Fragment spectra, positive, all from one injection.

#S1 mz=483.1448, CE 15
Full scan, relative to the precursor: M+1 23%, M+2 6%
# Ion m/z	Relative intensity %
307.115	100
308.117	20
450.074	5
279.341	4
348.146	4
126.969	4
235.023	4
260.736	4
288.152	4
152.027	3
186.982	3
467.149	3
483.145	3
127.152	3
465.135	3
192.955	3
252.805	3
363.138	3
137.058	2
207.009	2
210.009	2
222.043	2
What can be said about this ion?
Ion formula probably C20H28NaO12+. This scan alone may not settle the call. Retention time: 196 s.
Fragment ions: 307.115 C14H20NaO6+ (C6H8O6 lost) | 483.145 C20H28NaO12+ (precursor)

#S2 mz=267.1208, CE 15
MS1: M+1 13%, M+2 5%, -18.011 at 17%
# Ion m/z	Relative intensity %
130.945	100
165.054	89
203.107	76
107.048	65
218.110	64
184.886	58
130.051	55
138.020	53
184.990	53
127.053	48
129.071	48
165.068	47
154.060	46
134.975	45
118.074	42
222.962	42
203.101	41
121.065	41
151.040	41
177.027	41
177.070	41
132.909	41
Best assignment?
Ion formula probably C14H19O5+. This scan alone may not settle the call. Some main peaks are unassigned, so the spectrum may be mixed. Retention time: 197 s.

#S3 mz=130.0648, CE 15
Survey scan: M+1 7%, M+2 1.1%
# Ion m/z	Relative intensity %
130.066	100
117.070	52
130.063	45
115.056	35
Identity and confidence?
The ion is C9H8N+. Possibly formed in the source. Retention time: 198 s.

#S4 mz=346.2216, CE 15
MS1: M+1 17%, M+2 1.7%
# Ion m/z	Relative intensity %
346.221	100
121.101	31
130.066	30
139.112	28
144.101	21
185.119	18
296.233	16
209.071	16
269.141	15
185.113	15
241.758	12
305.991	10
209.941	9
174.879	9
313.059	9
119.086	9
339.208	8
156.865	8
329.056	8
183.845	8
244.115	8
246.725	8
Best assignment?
Ion formula probably C17H32NO6+. This spectrum alone may not be enough to confirm it. Retention time: 199 s.

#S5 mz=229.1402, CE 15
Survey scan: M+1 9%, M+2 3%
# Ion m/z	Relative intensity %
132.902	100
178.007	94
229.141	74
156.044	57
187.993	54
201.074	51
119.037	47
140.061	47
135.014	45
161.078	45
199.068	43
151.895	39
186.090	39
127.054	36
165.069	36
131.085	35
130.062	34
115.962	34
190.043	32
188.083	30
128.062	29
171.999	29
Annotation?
Mass differences fit C5H8 to 161.078. Retention time: 206 s.

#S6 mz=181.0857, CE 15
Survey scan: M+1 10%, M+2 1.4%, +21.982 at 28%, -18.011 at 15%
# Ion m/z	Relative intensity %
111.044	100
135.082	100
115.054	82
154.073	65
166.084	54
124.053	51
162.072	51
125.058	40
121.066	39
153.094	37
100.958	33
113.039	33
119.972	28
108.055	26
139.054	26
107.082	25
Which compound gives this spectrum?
The ion is C10H13O3+. Retention time: 209 s.

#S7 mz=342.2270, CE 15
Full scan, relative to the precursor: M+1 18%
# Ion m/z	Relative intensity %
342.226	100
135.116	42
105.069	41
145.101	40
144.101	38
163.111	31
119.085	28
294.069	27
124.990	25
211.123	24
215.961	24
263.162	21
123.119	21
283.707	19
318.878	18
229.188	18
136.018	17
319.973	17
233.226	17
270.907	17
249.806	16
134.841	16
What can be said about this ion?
Ion formula probably C18H32NO5+. This scan alone may not settle the call. Some main peaks are unassigned, so the spectrum may be mixed. Retention time: 211 s.

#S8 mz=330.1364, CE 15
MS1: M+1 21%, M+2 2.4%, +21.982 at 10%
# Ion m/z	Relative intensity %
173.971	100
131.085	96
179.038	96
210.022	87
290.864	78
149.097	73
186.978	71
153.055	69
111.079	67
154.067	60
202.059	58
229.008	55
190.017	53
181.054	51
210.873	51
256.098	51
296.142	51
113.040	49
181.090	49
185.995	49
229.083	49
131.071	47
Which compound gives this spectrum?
The ion is C15H24NO5S+. This scan alone may not settle the call. Retention time: 214 s.

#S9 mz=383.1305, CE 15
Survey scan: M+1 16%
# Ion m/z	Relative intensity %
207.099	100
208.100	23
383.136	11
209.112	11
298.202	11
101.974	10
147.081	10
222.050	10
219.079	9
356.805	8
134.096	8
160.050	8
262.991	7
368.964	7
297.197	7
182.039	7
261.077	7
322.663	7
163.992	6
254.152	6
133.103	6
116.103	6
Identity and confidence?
C16H24NaO9+; most likely C16H24O9 as [M+Na]+. No structure assigned. This scan alone may not settle the call. Retention time: 224 s.
Fragment ions: 147.081 C10H11O+ | 207.099 C10H16NaO3+ (C6H8O6 lost) | 261.077 C14H13O5+ (C2H11NaO4 lost) | 383.136 C16H24NaO9+ (precursor)

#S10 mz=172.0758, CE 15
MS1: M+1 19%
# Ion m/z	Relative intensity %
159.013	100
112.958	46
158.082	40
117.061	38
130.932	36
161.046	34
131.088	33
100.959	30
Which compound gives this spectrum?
Ion formula probably C11H10NO+. This scan alone may not settle the call. Some main peaks are unassigned, so the spectrum may be mixed. Retention time: 226 s.

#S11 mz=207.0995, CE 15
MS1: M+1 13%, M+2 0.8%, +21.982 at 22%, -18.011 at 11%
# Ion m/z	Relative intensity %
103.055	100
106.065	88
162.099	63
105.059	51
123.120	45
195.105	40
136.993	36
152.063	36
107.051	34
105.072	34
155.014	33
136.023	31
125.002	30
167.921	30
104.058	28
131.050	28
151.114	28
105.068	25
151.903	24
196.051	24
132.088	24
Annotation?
Unknown. Retention time: 226 s.

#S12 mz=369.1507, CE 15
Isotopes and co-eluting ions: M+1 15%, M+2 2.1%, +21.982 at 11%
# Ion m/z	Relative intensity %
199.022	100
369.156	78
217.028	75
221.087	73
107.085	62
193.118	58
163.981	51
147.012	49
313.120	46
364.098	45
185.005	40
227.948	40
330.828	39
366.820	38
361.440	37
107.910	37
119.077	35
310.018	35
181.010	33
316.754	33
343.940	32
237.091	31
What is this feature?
Mass differences fit C6H8O6 to 193.118. By mass alone: 107.085 C8H11+. Retention time: 232 s.

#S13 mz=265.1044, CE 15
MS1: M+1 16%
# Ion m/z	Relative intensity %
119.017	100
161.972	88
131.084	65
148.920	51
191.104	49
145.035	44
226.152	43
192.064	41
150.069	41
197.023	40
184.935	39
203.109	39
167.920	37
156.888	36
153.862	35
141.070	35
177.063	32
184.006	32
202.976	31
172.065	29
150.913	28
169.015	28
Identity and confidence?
Mass differences fit C2H2O3 to 191.104. By mass alone: 141.070 C11H9+. Retention time: 234 s.

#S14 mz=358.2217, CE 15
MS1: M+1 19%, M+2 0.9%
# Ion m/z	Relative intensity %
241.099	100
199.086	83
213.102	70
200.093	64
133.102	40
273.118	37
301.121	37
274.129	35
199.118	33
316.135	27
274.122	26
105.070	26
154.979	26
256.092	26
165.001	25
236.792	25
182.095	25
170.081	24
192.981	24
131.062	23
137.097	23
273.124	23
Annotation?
By mass alone: 133.102 C10H13+, 105.070 C8H9+. Retention time: 237 s.

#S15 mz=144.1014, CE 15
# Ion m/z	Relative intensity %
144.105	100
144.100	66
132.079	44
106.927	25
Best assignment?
Ion formula probably C7H14NO2+. This scan alone may not settle the call. The spectrum may be mixed. Retention time: 238 s.

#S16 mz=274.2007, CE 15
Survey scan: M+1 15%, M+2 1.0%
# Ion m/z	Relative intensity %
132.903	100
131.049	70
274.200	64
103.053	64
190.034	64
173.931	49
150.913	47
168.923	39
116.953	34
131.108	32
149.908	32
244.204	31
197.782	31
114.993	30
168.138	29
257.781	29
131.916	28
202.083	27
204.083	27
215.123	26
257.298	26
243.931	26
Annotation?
By mass alone: 131.108 C7H15O2+. Retention time: 244 s.

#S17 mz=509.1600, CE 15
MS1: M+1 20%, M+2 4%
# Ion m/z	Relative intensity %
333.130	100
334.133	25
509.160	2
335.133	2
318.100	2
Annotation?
Ion formula probably C22H30NaO12+. Retention time: 247 s.
Fragment ions: 333.130 C16H22NaO6+ (C6H8O6 lost) | 509.160 C22H30NaO12+ (precursor)

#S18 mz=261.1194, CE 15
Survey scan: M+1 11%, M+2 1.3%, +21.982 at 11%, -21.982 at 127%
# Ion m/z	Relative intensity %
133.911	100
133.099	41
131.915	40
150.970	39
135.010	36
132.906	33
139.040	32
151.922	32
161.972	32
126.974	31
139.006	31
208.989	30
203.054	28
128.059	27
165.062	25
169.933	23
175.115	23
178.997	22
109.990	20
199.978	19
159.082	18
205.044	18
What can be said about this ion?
Ion formula probably C12H18N2NaO3+. This ion alone may not settle the call. Some main peaks are unassigned, so the spectrum may be mixed. Retention time: 251 s.

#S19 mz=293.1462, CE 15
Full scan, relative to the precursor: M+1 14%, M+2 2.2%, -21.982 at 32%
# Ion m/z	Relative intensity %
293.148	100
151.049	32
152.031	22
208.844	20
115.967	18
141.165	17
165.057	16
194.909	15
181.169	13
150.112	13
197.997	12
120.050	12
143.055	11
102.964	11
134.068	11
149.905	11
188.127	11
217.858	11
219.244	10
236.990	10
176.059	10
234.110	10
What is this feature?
Ion formula probably C13H22N2NaO4+. This scan alone may not settle the call. Retention time: 252 s.

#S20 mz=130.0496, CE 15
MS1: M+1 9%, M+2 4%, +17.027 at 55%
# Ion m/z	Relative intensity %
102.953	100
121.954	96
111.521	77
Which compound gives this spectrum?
Ion formula probably C5H8NO3+. Possibly formed in the source. Retention time: 254 s.

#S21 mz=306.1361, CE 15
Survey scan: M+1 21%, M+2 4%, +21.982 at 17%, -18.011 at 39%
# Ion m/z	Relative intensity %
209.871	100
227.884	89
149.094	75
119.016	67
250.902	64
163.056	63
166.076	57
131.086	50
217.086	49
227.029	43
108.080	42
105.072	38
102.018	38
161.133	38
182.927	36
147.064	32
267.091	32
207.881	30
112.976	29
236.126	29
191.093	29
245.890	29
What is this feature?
By mass alone: 161.133 C12H17+, 131.086 C10H11+, 102.018 C3H4NO3+. Retention time: 255 s.

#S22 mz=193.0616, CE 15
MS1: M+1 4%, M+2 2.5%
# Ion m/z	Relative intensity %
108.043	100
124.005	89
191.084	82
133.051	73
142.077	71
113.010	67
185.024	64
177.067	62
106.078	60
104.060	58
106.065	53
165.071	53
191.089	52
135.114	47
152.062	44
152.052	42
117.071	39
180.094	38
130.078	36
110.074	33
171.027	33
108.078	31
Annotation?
Ion formula probably C12H10NaO+. This ion alone may not settle the call. Some main peaks are unassigned, so the spectrum may be mixed. Retention time: 258 s.

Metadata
Mass spectrometer: Waters SYNAPT G2-S
